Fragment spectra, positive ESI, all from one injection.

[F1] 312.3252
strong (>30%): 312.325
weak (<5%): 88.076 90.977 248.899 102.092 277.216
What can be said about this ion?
The ion is C20H42NO+. Eluted at 6.1 min. CE 25.

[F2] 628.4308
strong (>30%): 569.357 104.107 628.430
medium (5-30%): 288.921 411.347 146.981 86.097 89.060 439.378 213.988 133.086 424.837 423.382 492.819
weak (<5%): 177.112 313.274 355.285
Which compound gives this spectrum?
Probably LPC 24:1, C32H64NO7P, as [M+Na]+. Confidence 0.84. Eluted at 6.0 min. CE 25.
Annotated peaks: 86.097 C5H12N+ | 104.107 C5H14NO+ | 146.981 C2H5NaO4P+ | 411.347 C25H47O4+ | 439.378 C27H51O4+ | 569.357 C29H55NaO7P+ | 628.430 C32H64NNaO7P+ (precursor)

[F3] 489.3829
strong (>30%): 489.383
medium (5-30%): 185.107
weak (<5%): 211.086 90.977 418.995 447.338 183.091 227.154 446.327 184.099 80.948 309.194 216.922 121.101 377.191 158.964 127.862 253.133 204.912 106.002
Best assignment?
Precursor loses C3H6 to 447.338. Fragments with one fitting formula: 121.101 C9H13+. Formula: undetermined. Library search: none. Eluted at 6.1 min. CE 25.

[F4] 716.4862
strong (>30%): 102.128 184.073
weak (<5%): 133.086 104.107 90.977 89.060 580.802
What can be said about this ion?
Fragments with one fitting formula: 102.128 C6H16N+. Ranked ion formulas (unconfirmed): C37H70N3O8S+ 0.50. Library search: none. Eluted at 6.1 min. CE 25.

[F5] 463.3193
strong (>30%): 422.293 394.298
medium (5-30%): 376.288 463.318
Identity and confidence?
Ranked ion formulas (unconfirmed): C23H47N2O5S+ 0.18. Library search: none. Eluted at 6.2 min. CE 25.

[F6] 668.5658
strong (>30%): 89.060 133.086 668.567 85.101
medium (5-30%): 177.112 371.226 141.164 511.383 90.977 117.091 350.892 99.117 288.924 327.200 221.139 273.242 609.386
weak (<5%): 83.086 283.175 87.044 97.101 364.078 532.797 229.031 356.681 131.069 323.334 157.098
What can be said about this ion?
Likely formula C36H74O9 ([M+NH4]+, ion C36H78NO9+). Confidence 0.85. Eluted at 6.1 min. CE 25.
Annotated peaks: 83.086 C6H11+ | 85.101 C6H13+ | 87.044 C4H7O2+ | 97.101 C7H13+ | 99.117 C7H15+ | 117.091 C6H13O2+ | 141.164 C10H21+ | 273.242 C16H33O3+ | 283.175 C12H27O7+ | 511.383 C26H55O9+ | 668.567 C36H78NO9+ (precursor)
Ranked candidates for C36H74O9 [M+NH4]+: CCCCCCCCCCOCCOCCOCCOCCOCCOCCOCCOCCOCCCCCCCCCC: 26% | CCCCCCCCCCCCCCCCCCCCOCCOCCOCCOCCOCCOCCOCCOCCO (in silico): 7% | none of these: 67%

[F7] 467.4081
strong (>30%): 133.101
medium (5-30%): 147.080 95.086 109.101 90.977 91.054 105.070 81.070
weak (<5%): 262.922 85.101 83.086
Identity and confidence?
Ranked ion formulas (unconfirmed): C29H55O4+ 0.90. If right, neutral C29H54O4, [M+H]+. If C29H55O4+: main product ions: 147.080 C10H11O+, 133.101 C10H13+, 109.101 C8H13+, 105.070 C8H9+, 95.086 C7H11+, 91.054 C7H7+, 81.070 C6H9+. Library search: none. The spectrum may be mixed. Eluted at 6.1 min. CE 25.

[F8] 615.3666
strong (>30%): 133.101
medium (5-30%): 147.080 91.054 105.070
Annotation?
Ranked ion formulas (unconfirmed): C39H51O6+ 0.82. If right, neutral C39H50O6, [M+H]+. If C39H51O6+: main product ions: 147.080 C10H11O+, 133.101 C10H13+, 105.070 C8H9+, 91.054 C7H7+. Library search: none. Eluted at 6.1 min. CE 25.

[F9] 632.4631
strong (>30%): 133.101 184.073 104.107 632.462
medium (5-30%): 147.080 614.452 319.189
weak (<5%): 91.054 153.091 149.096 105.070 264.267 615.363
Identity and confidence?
Tentatively the lipid LPC 26:2 (C34H66NO7P, [M+H]+). Confidence 0.61. The spectrum may be mixed. Eluted at 6.1 min. CE 25.
Annotated peaks: 91.054 C7H7+ | 104.107 C5H14NO+ | 133.101 C10H13+ | 147.080 C10H11O+ | 149.096 C10H13O+ | 153.091 C9H13O2+ | 184.073 C5H15NO4P+ | 632.462 C34H67NO7P+ (precursor)

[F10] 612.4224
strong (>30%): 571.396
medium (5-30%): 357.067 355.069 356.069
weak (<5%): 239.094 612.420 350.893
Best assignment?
Ranked ion formulas (unconfirmed): C30H63NO9P+ 0.65. If right, neutral C30H62NO9P, [M+H]+. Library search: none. Eluted at 6.1 min. CE 25.

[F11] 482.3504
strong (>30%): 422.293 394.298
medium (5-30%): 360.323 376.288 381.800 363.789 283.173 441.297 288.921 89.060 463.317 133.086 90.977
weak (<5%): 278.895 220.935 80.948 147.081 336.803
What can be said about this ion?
Fragments with one fitting formula: 133.086 C6H13O3+, 89.060 C4H9O2+. Formula: undetermined. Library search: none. Eluted at 6.2 min. CE 25.

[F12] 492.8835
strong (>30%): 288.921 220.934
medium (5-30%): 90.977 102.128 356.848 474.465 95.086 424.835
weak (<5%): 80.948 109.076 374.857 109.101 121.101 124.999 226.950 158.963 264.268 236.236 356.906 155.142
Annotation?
Likely inorganic or metal-containing ion. Confidence 0.80. Eluted at 6.1 min. CE 25.

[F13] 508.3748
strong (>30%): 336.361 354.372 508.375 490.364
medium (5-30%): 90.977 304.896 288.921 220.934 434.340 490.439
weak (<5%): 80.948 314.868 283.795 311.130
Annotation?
Best ion formula, uncertain: C26H55NO6P+. Eluted at 6.0 min. CE 25.

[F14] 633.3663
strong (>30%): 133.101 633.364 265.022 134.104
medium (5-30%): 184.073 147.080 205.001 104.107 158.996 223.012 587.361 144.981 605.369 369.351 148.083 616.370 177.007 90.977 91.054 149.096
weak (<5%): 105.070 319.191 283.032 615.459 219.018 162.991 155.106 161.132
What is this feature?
Fragments with one fitting formula: 149.096 C10H13O+, 133.101 C10H13+, 104.107 C5H14NO+, 91.054 C7H7+. Formula: undetermined. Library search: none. The spectrum may be mixed. Eluted at 6.1 min. CE 25.

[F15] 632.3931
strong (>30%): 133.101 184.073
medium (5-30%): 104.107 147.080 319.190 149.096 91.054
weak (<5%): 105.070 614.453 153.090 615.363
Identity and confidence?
Ranked ion formulas (unconfirmed): C39H54NO6+ 0.85. If C39H54NO6+: fragment formulas: 319.190 C19H27O4+, 153.090 C9H13O2+, 149.096 C10H13O+, 147.080 C10H11O+, 133.101 C10H13+, 105.070 C8H9+, 91.054 C7H7+. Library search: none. Eluted at 6.1 min. CE 25.

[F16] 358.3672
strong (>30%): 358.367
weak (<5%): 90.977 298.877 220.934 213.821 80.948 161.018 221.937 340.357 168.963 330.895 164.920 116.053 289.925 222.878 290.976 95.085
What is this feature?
Best ion formula, uncertain: C22H48NO2+. A better scan would help confirm this. Eluted at 6.0 min. CE 25.

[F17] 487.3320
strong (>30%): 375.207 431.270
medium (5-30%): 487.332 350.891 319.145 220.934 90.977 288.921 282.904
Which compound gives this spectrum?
Likely formula C30H47O3P ([M+H]+, ion C30H48O3P+). A better scan would help confirm this. Confidence 0.91. Eluted at 6.1 min. CE 25.
Annotated peaks: 375.207 C22H32O3P+ | 431.270 C26H40O3P+ | 487.332 C30H48O3P+ (precursor)
Ranked candidates for C30H47O3P [M+H]+: CCP(=O)(Oc1ccc(C(C)(C)C)cc1C(C)(C)C)Oc1ccc(C(C)(C)C)cc1C(C)(C)C (in silico): 7% | bis(2,4-ditert-butyl-6-methylphenyl) hydrogen phosphite, Cc1cc(C(C)(C)C)cc(C(C)(C)C)c1OP(O)Oc1c(C)cc(C(C)(C)C)cc1C(C)(C)C: 6% | bis(2,4-ditert-butylphenyl) ethyl phosphite, CCOP(Oc1ccc(C(C)(C)C)cc1C(C)(C)C)Oc1ccc(C(C)(C)C)cc1C(C)(C)C: 4% | bis(2,6-ditert-butyl-4-methylphenyl) hydrogen phosphite, Cc1cc(C(C)(C)C)c(OP(O)Oc2c(C(C)(C)C)cc(C)cc2C(C)(C)C)c(C(C)(C)C)c1: 4% | none of these: 79%

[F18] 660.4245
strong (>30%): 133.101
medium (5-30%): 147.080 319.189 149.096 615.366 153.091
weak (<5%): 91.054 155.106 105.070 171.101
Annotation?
Fragments with one fitting formula: 149.096 C10H13O+, 147.080 C10H11O+, 133.101 C10H13+. Formula: undetermined. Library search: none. Eluted at 6.0 min. CE 25.

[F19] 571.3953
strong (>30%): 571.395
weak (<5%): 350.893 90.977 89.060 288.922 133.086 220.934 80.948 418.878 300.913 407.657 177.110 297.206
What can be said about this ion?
Best ion formula, uncertain: C33H56NaO6+. This spectrum alone may not be enough to confirm it. Eluted at 6.0 min. CE 25.

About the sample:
Source: Homo sapiens
MS platform: ABI Sciex 6600 TripleTOF
Material: Cultured cells
Strain: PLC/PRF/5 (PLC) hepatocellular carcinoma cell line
Genotype: wild type
Sample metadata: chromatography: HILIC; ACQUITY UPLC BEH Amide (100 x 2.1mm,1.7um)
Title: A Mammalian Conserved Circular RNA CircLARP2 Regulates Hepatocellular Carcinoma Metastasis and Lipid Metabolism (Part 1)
